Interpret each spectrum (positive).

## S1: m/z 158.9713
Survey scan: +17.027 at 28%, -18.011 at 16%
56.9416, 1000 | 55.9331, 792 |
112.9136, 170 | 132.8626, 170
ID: Likely inorganic or metal-containing ion. Observed at 1688 s. Collision energy 20.

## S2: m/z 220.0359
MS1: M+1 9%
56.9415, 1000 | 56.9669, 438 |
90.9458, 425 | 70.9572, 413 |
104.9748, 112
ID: Likely inorganic or metal-containing ion. Observed at 1688 s. Collision energy 20.

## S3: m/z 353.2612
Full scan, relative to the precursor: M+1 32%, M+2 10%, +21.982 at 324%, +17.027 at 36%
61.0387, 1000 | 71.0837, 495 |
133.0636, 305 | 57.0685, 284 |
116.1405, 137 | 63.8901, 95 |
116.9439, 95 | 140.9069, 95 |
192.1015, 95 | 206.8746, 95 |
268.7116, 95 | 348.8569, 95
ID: By mass alone: 71.0837 C5H11+, 57.0685 C4H9+. Observed at 1687 s. Collision energy 20.

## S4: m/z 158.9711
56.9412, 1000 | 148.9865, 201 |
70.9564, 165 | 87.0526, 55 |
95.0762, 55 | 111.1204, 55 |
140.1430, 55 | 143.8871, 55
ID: Likely inorganic or metal-containing ion. Observed at 1689 s. Collision energy 20.

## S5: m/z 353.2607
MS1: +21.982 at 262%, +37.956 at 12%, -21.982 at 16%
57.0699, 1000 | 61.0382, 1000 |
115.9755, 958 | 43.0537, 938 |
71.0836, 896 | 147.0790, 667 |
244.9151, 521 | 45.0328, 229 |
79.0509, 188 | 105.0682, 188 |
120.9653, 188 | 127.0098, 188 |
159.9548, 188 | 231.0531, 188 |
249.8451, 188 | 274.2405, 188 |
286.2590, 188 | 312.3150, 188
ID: By mass alone: 71.0836 C5H11+, 57.0699 C4H9+, 45.0328 C2H5O+, 43.0537 C3H7+. Observed at 1687 s. Collision energy 20.

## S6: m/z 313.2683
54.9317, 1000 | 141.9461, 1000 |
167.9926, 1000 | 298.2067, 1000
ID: The ion is C19H37O3+. This scan alone may not settle the call. Some main peaks are unassigned, so the spectrum may be mixed. Observed at 1689 s. Collision energy 20.

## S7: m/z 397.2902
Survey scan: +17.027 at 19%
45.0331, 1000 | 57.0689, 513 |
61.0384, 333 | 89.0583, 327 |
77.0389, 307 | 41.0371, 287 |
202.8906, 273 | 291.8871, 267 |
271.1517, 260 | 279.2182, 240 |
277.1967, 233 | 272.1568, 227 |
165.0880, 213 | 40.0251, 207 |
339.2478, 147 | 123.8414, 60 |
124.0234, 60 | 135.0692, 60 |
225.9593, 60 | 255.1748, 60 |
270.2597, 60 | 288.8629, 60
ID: By mass alone: 89.0583 C4H9O2+, 57.0689 C4H9+, 45.0331 C2H5O+, 41.0371 C3H5+. Observed at 1688 s. Collision energy 20.

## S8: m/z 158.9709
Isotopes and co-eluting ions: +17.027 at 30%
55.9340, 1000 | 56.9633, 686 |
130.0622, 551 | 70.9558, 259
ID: Likely inorganic or metal-containing ion. Observed at 1688 s. Collision energy 20.

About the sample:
Species: Homo sapiens
MS platform: Bruker TIMS tof MS
Material: urine
Extract: untreated raw urine
Sample metadata: sample source: Urine; factor: Metabolite peak Area; chromatography: Reversed phase; Bruker Intensity Solo 1.8 C18-2 (2.1 × 100 mm 1.8 μm 90 Å)
Dataset: Evaluation of FASP protocol for a mass spectrometry based multiomics analysis of urine sample
